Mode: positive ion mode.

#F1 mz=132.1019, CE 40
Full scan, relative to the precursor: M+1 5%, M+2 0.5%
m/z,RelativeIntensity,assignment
69.0700,67,C5H9+ loss of CH5NO2
86.0964,999,C5H12N+ loss of CH2O2
-> [M+H]+ of C6H13NO2; a weak lead is Isoleucine, CCC(C)C(N)C(=O)O or something close to it. Elutes at 729 s.
Candidates for C6H13NO2 [M+H]+, with the chance of each: Isoleucine, CCC(C)C(N)C(=O)O: 26% | Leucine, CC(C)CC(N)C(=O)O: 9% | Norleucine, CCCCC(N)C(=O)O: 3% | not listed: 62%

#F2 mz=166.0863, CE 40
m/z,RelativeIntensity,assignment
96.8833,33,
102.0093,50,
120.0198,75,
120.0808,999,C8H10N+ loss of CH2O2
124.0868,62,
143.0363,67,
166.0852,62,C9H12NO2+ precursor
-> [M+H]+ of C9H11NO2; best candidate, uncertain: Phenylalanine, NC(Cc1ccccc1)C(=O)O. Likely class: Carboxylic acids and derivatives. The spectrum may be mixed. Elutes at 729 s.
Candidates for C9H11NO2 [M+H]+, with the chance of each: Phenylalanine, NC(Cc1ccccc1)C(=O)O: 59% | not listed: 41%

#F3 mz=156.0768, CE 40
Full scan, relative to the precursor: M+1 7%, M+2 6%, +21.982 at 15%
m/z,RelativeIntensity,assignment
83.0603,50,C4H7N2+ (piece *Cc1c[nH]cn1)
93.0447,40,C5H5N2+ loss of CH5NO2
95.0603,61,C5H7N2+ loss of CH3NO2
97.0759,41,C5H9N2+ loss of CHNO2
110.0713,999,C5H8N3+ histidine immonium
156.0770,76,C6H10N3O2+ precursor
-> [M+H]+ of C6H9N3O2, probably histidine, NC(Cc1c[nH]cn1)C(=O)O. Likely class: Carboxylic acids and derivatives. Elutes at 730 s.
Candidates for C6H9N3O2 [M+H]+, with the chance of each: histidine, NC(Cc1c[nH]cn1)C(=O)O: 75% | not listed: 25%

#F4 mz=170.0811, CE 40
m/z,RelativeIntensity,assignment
59.0606,59,
68.0497,151,C4H6N+ loss of C4H6O3
70.0652,235,C4H8N+ loss of C4H4O3
111.0918,999,
112.0757,49,C6H10NO+ loss of C2H2O2
124.0755,32,
124.0870,65,
128.9537,204,
134.0600,361,C8H8NO+ loss of 2 H2O
152.0707,738,C8H10NO2+ loss of H2O
170.0814,47,C8H12NO3+ precursor
-> Ion formula C8H12NO3+; adduct and structure open. Likely class: Pyridines and derivatives. The spectrum may be mixed. Elutes at 731 s.

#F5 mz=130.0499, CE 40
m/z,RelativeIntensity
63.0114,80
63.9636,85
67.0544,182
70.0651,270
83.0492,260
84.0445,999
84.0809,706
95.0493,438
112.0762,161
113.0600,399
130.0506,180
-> Ion formula C5H8NO3+; adduct and structure open. This scan alone may not settle the call. The spectrum may be mixed. Elutes at 734 s.

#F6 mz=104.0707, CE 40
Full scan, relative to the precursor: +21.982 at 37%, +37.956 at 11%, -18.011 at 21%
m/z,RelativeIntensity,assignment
56.0497,131,C3H6N+ loss of CH4O2
58.0654,999,C3H8N+ loss of CH2O2
60.0810,694,C3H10N+ loss of CO2
62.9819,622,
69.0336,157,C4H5O+ loss of H2O + NH3
86.0602,541,C4H8NO+ loss of H2O
87.0442,873,C4H7O2+ loss of NH3
93.8611,64,
98.0713,79,
104.0708,257,C4H10NO2+ precursor
-> Ion C4H10NO2+, likely [M+H]+ of C4H9NO2; structure open. This scan alone may not settle the call. Elutes at 736 s.

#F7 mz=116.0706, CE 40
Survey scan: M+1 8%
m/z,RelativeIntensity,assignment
70.0652,999,C4H8N+ loss of CH2O2
116.0706,295,C5H10NO2+ precursor
-> Ion C5H10NO2+, likely [M+H]+ of C5H9NO2; structure open. Elutes at 737 s.
Candidates for C5H9NO2 [M+H]+, with the chance of each: Proline, O=C(O)C1CCCN1: 36% | Allylglycine, C=CCC(N)C(=O)O: 3% | not listed: 61%

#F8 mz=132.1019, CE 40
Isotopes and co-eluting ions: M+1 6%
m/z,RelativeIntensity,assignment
69.0700,85,C5H9+ loss of CH5NO2
86.0964,999,C5H12N+ loss of CH2O2
-> [M+H]+ of C6H13NO2; a weak lead is Isoleucine, CCC(C)C(N)C(=O)O or something close to it. Likely class: Carboxylic acids and derivatives. Elutes at 741 s.
Candidates for C6H13NO2 [M+H]+, with the chance of each: Isoleucine, CCC(C)C(N)C(=O)O: 26% | Leucine, CC(C)CC(N)C(=O)O: 9% | Norleucine, CCCCC(N)C(=O)O: 3% | not listed: 62%

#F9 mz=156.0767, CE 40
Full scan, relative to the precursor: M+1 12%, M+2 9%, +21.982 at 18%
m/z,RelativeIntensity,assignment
83.0604,42,C4H7N2+ (piece *Cc1c[nH]cn1)
93.0448,38,
95.0603,56,C5H7N2+ loss of CH3NO2
97.0760,44,C5H9N2+ loss of CHNO2
110.0713,999,C5H8N3+ histidine immonium
156.0764,82,C6H10N3O2+ precursor
-> [M+H]+ of C6H9N3O2, probably histidine, NC(Cc1c[nH]cn1)C(=O)O. Likely class: Carboxylic acids and derivatives. Elutes at 743 s.
Candidates for C6H9N3O2 [M+H]+, with the chance of each: histidine, NC(Cc1c[nH]cn1)C(=O)O: 75% | not listed: 25%

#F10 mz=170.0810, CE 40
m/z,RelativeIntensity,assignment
59.0607,51,
62.9819,37,
68.0497,143,C4H6N+ loss of C4H6O3
70.0652,258,C4H8N+ loss of C4H4O3
72.0807,73,C4H10N+ loss of C4H2O3
111.0917,999,
112.0759,47,C6H10NO+ loss of C2H2O2
124.0760,44,C7H10NO+ loss of CH2O2
124.0872,68,
128.9536,278,
134.0600,387,C8H8NO+ loss of 2 H2O
152.0706,912,C8H10NO2+ loss of H2O
170.0811,65,C8H12NO3+ precursor
-> Ion formula C8H12NO3+; adduct and structure open. The spectrum may be mixed. Elutes at 743 s.

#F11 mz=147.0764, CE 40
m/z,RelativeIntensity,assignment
64.9274,187,
72.0808,78,C4H10N+ loss of CHNO3
73.0839,64,
84.0444,999,C4H6NO+ loss of CH5NO2
84.0808,102,
101.0711,34,
105.9541,96,
113.1153,51,
123.9644,654,
130.0500,544,C5H8NO3+ loss of NH3
-> [M+H]+ of C5H10N2O3, probably Glutamine, NC(=O)CCC(N)C(=O)O. This scan alone may not settle the call. The spectrum may be mixed. Elutes at 744 s.
Candidates for C5H10N2O3 [M+H]+, with the chance of each: Glutamine, NC(=O)CCC(N)C(=O)O: 82% | not listed: 18%

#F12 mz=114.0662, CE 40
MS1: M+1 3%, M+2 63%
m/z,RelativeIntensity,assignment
62.9519,8,
86.0713,159,C3H8N3+ loss of CO
114.0662,999,C4H8N3O+ precursor
-> Ion C4H8N3O+, likely [M+H]+ of C4H7N3O; structure open. This scan alone may not settle the call. Elutes at 746 s.
Candidates for C4H7N3O [M+H]+, with the chance of each: Creatinine, CN1CC(=O)NC1=N: 25% | not listed: 75%

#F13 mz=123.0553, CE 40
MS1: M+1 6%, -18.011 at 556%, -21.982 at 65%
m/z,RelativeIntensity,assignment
57.0529,7,
80.0495,121,C5H6N+ loss of HNCO
96.0442,27,C5H6NO+ loss of HCN
105.0739,14,
106.0283,12,C6H4NO+ loss of NH3
123.0553,999,C6H7N2O+ precursor
-> [M+H]+ of C6H6N2O; a weak lead is Nicotinamide, NC(=O)c1cccnc1 or something close to it. Likely class: Pyridines and derivatives. Elutes at 748 s.
Candidates for C6H6N2O [M+H]+, with the chance of each: Nicotinamide, NC(=O)c1cccnc1: 45% | Isonicotinamide, NC(=O)c1ccncc1: 3% | not listed: 52%

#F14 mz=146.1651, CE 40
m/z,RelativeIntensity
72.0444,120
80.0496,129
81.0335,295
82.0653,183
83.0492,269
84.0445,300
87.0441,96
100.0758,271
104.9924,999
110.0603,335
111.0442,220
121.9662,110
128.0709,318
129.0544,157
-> Tentative composition C7H20N3+. Much of the strong signal is not assigned to this ion. The spectrum may be mixed. Elutes at 748 s.

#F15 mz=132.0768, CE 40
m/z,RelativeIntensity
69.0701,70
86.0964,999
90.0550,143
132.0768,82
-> Ion formula C4H10N3O2+; adduct and structure open. Much of the strong signal is not assigned to this ion. The spectrum may be mixed. Elutes at 748 s.

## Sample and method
Organism: Mus musculus
Instrument: Thermo Q Exactive Plus Orbitrap
Preparation in this study: BMDMs extracted with cold 80:20 methanol/water; HILIC XBridge Amide column, pH 9 ammonium acetate/hydroxide and acetonitrile gradient; Q Exactive, positive/negative polarity switching, data-dependent MS2.
Genotype: ApoE knockout
Material: bone marrow-derived macrophages
Treatment: untreated
This injection: chromatography: HILIC; XBridge Amide (100 x 4.6mm, 3.5um)
Project: Apolipoprotein E suppresses hyperlipidemia-driven hematopoiesis & inflammation by controlling mitochondrial metabolism
